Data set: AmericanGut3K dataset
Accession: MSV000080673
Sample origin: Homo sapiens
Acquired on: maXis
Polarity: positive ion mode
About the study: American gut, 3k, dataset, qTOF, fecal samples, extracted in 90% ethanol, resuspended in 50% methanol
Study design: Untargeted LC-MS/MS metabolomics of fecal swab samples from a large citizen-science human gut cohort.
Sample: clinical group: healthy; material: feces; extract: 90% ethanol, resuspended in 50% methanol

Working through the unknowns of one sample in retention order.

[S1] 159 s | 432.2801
(89.059,25) C4H9O2+, (133.085,30) C6H13O3+, (177.111,16) C8H17O4+, (221.137,7) C10H21O5+, (265.163,3), (327.201,3), (371.227,3), (415.253,100) C18H39O10+ (NH3 lost), (416.256,19), (417.258,3), (432.280,41) precursor
Annotation: [M+NH4]+ of C18H38O10, probably Nonaethylene glycol, OCCOCCOCCOCCOCCOCCOCCOCCOCCO. Class: Organooxygen compounds. Confidence 0.87.
Chance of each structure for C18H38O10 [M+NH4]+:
Nonaethylene glycol, OCCOCCOCCOCCOCCOCCOCCOCCOCCO 0.87
something else 0.13

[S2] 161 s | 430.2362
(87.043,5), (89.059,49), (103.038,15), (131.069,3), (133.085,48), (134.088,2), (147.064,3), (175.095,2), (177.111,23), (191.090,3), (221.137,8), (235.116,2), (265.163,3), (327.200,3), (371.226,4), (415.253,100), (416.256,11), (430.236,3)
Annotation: By mass alone: 103.038 C4H7O3+, 89.059 C4H9O2+, 87.043 C4H7O2+. Often a marker: 89.059 (polyethylene glycol unit); isomers are possible. No formula scored well. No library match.

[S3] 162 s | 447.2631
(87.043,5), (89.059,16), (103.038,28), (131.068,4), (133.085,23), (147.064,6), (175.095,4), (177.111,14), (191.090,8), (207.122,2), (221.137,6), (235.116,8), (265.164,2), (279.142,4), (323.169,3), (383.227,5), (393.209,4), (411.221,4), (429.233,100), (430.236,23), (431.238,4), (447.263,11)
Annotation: By mass alone: 103.038 C4H7O3+, 89.059 C4H9O2+, 87.043 C4H7O2+. Often a marker: 89.059 (polyethylene glycol unit); isomers are possible. No formula scored well. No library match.

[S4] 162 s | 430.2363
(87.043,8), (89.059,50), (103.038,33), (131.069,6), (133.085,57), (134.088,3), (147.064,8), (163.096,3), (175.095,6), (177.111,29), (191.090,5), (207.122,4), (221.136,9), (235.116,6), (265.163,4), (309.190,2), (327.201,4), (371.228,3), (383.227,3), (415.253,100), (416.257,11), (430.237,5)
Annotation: By mass alone: 103.038 C4H7O3+, 89.059 C4H9O2+, 87.043 C4H7O2+. Often a marker: 89.059 (polyethylene glycol unit); isomers are possible. No formula scored well. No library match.

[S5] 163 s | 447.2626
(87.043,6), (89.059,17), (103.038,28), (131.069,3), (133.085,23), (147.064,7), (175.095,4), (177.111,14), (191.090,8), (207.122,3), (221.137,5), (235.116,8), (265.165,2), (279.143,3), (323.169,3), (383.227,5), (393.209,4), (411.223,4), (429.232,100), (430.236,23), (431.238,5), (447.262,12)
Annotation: By mass alone: 103.038 C4H7O3+, 89.059 C4H9O2+, 87.043 C4H7O2+. Often a marker: 89.059 (polyethylene glycol unit); isomers are possible. No formula scored well. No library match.

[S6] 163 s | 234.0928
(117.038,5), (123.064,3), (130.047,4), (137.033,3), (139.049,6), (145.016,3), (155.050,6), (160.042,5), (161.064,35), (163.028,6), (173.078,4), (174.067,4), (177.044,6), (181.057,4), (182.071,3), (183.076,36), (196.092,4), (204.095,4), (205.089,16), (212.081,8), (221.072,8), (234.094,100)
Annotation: No formula scored well. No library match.

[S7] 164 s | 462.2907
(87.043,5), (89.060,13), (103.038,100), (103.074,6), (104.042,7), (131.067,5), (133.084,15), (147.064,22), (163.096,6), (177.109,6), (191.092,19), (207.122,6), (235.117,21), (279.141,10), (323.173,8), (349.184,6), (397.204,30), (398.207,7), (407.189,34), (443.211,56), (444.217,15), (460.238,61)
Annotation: Likely formula C19H40O11 ([M+NH4]+, ion C19H44NO11+). Some main peaks are unassigned, so the spectrum may be mixed.

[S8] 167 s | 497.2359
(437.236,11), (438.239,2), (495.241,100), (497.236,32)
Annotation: Tentative composition C20H42KO11+. Another ion of the same compound would help confirm this. Some main peaks are unassigned, so the spectrum may be mixed.

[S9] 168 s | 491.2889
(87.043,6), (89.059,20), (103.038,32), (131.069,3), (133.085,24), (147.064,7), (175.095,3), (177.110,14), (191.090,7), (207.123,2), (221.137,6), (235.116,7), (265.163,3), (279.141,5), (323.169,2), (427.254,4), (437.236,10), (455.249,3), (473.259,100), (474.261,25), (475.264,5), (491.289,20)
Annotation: Tentative composition C28H44O5P+. This spectrum alone may not be enough to confirm it.

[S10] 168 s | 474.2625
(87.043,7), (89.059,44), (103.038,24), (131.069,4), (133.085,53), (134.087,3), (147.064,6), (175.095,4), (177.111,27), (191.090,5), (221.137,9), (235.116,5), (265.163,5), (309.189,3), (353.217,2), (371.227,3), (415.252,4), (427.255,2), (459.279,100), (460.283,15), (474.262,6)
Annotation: By mass alone: 103.038 C4H7O3+, 89.059 C4H9O2+, 87.043 C4H7O2+. Often a marker: 89.059 (polyethylene glycol unit); isomers are possible. No formula scored well. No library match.

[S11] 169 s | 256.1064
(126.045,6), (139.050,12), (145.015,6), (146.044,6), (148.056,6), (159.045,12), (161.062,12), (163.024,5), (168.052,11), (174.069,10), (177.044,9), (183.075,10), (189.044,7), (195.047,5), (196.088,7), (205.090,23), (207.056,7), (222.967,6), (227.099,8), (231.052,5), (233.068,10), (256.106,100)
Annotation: No formula scored well. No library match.

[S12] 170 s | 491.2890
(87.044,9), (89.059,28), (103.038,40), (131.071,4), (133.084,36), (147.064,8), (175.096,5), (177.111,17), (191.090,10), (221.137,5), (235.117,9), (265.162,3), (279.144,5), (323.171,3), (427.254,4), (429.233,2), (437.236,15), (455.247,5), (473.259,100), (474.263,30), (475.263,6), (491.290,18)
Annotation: Tentative composition C28H44O5P+. This spectrum alone may not be enough to confirm it.

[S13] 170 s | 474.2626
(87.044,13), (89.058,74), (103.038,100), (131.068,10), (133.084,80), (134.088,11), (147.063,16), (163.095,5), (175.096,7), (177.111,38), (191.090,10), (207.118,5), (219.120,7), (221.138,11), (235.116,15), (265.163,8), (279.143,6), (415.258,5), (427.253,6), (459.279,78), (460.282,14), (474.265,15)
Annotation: By mass alone: 103.038 C4H7O3+, 89.058 C4H9O2+, 87.044 C4H7O2+. Often a marker: 89.058 (polyethylene glycol unit); isomers are possible. No formula scored well. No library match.

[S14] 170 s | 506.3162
(87.043,8) C4H7O2+, (89.059,86) C4H9O2+, (90.062,6), (103.038,44) C4H7O3+, (131.070,9) C6H11O3+, (133.085,100) C6H13O3+, (134.087,9), (147.064,9) C6H11O4+, (177.111,51) C8H17O4+, (178.114,6), (191.090,9) C8H15O5+, (221.136,14) C10H21O5+, (235.118,10), (265.162,9) C12H25O6+, (441.233,11), (451.215,15), (459.281,6), (487.237,29), (488.241,7), (503.307,58), (504.265,52), (504.306,28)
Annotation: Likely formula C21H44O12 ([M+NH4]+, ion C21H48NO12+). Confidence 0.88.

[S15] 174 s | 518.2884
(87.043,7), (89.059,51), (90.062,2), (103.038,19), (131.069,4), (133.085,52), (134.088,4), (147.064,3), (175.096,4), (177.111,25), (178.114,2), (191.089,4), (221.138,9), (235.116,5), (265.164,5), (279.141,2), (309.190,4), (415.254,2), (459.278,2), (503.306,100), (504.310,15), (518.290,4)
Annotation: By mass alone: 103.038 C4H7O3+, 89.059 C4H9O2+, 87.043 C4H7O2+. Often a marker: 89.059 (polyethylene glycol unit); isomers are possible. No formula scored well. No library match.

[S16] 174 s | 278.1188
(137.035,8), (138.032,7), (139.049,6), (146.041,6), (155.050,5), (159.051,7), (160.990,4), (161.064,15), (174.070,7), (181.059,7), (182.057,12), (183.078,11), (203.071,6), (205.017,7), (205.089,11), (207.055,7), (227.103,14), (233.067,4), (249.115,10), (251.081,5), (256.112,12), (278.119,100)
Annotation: No formula scored well. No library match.

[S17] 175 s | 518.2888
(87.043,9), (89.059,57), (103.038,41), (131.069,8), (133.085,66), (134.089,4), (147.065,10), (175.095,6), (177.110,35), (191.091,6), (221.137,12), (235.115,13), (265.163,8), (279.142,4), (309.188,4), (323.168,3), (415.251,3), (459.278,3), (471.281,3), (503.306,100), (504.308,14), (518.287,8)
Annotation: By mass alone: 103.038 C4H7O3+, 89.059 C4H9O2+, 87.043 C4H7O2+. Often a marker: 89.059 (polyethylene glycol unit); isomers are possible. No formula scored well. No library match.

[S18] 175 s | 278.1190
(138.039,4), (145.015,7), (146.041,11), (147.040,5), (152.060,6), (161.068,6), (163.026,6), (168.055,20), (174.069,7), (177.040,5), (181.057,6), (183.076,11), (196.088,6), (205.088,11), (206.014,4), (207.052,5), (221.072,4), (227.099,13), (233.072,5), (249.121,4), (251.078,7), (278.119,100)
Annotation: No formula scored well. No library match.

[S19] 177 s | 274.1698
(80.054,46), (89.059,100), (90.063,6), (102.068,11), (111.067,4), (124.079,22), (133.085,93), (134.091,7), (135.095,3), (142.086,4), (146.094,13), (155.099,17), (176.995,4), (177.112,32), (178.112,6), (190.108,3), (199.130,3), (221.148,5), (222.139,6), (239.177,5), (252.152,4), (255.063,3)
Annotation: No formula scored well. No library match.

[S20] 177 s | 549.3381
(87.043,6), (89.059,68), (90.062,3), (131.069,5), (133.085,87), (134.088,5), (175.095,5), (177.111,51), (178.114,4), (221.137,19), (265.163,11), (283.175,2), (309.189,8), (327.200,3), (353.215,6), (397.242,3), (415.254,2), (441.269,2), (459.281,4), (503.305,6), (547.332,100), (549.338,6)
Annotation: By mass alone: 89.059 C4H9O2+, 87.043 C4H7O2+. Often a marker: 89.059 (polyethylene glycol unit); isomers are possible. No formula scored well. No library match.

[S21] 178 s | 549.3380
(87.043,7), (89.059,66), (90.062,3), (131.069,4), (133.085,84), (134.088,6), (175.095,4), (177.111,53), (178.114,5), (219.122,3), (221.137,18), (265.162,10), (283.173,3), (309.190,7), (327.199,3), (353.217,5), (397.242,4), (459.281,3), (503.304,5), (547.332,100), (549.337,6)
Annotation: By mass alone: 89.059 C4H9O2+, 87.043 C4H7O2+. Often a marker: 89.059 (polyethylene glycol unit); isomers are possible. No formula scored well. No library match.

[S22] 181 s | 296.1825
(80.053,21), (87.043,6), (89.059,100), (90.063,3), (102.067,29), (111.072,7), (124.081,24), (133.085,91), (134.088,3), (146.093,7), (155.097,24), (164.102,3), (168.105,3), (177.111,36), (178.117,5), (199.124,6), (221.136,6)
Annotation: By mass alone: 89.059 C4H9O2+, 87.043 C4H7O2+. Often a marker: 89.059 (polyethylene glycol unit); isomers are possible. No formula scored well. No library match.
